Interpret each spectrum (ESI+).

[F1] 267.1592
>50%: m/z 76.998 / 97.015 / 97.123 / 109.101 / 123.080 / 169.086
Tentative composition C15H23O4+. The spectrum may be mixed. RT = 5.0 min Energy setting: 30.
Annotated peaks: 109.101: C8H13+; 123.080: C8H11O+; 169.086: C9H13O3+ loss of C6H10O

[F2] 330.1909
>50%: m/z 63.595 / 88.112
Tentative composition C16H28NO6+. A better scan would help confirm this. The spectrum may be mixed. RT = 5.0 min Energy setting: 30.
Annotated peaks: 88.112: C5H14N+

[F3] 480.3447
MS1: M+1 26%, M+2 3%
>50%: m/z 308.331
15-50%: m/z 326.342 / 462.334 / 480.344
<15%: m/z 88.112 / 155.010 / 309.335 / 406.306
Probably LPE O-19:1, C24H50NO6P, as [M+H]+. RT = 5.0 min Energy setting: 30.
Annotated peaks: 88.112: C5H14N+; 155.010: C3H8O5P+; 308.331: C21H42N+; 462.334: C24H49NO5P+ loss of H2O; 480.344: precursor

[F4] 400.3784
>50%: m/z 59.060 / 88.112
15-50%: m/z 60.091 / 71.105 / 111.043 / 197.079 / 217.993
Tentative composition C24H50NO3+. Much of the strong signal is not assigned to this ion. The spectrum may be mixed. RT = 5.0 min Energy setting: 30.

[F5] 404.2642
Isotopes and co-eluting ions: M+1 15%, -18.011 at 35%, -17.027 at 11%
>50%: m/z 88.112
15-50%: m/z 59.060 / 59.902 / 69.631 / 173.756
Tentative composition C20H38NO7+. A better scan would help confirm this. Much of the strong signal is not assigned to this ion. RT = 5.0 min Energy setting: 30.

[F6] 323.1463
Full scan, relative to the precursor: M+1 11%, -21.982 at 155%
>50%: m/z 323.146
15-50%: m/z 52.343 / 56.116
Tentative composition C15H24NaO6+. Another ion of the same compound would help confirm this. RT = 5.0 min Energy setting: 30.

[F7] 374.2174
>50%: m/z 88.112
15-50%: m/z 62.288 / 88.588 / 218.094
Tentative composition C18H32NO7+. A better scan would help confirm this. Much of the strong signal is not assigned to this ion. The spectrum may be mixed. RT = 5.0 min Energy setting: 30.

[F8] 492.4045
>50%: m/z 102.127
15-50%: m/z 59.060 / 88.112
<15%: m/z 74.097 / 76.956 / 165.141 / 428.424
Tentative composition C30H54NO4+. The spectrum may be mixed. RT = 5.0 min Energy setting: 30.

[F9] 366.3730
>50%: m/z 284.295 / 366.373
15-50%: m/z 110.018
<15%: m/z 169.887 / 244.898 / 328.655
Tentative composition C24H48NO+. The spectrum may be mixed. RT = 5.0 min Energy setting: 30.

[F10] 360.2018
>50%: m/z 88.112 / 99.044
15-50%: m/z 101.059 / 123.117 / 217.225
Tentative composition C17H30NO7+. Another ion of the same compound would help confirm this. The spectrum may be mixed. RT = 5.0 min Energy setting: 30.
Annotated peaks: 88.112: C5H14N+; 99.044: C5H7O2+; 101.059: C5H9O2+; 123.117: C9H15+

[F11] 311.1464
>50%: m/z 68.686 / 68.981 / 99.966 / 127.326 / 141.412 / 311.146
Tentative composition C14H24NaO6+. Another ion of the same compound would help confirm this. Much of the strong signal is not assigned to this ion. The spectrum may be mixed. RT = 5.0 min Energy setting: 30.

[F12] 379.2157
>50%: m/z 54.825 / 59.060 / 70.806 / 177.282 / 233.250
Tentative composition C17H32NO8+. The selected precursor is its M+1 isotope peak. The spectrum may be mixed. RT = 5.0 min Energy setting: 30.

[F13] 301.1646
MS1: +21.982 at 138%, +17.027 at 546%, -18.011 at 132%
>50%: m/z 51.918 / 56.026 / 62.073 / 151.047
Tentative composition C15H25O6+. Another ion of the same compound would help confirm this. RT = 5.0 min Energy setting: 30.

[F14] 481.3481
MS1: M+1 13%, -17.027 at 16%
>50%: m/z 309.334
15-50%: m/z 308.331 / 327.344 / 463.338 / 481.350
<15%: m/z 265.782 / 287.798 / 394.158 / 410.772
Composition C24H51NO6P+; not identified further. The selected precursor is its M+1 isotope peak. RT = 5.0 min Energy setting: 30.

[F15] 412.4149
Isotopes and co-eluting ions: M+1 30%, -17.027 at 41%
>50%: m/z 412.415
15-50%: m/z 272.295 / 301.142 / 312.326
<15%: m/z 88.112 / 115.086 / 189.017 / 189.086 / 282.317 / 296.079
Tentative composition C26H54NO2+. RT = 5.0 min Energy setting: 30.

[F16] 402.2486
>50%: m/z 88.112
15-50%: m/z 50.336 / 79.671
Tentative composition C20H36NO7+. Another ion of the same compound would help confirm this. The spectrum may be mixed. RT = 5.0 min Energy setting: 30.
Annotated peaks: 88.112: C5H14N+

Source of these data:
Organism: Caenorhabditis elegans
Acquired on: Thermo Orbitrap ID-X Tribrid
Study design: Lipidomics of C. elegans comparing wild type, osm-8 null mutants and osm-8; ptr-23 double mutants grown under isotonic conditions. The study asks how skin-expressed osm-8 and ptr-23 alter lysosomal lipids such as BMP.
Time: day 1 adult
Genotype: wild type
Material: whole worms (day 1 adults)
Method: positive mode lipidomics, C18
Medium: NGM plates with OP50, 51 mM NaCl
Title: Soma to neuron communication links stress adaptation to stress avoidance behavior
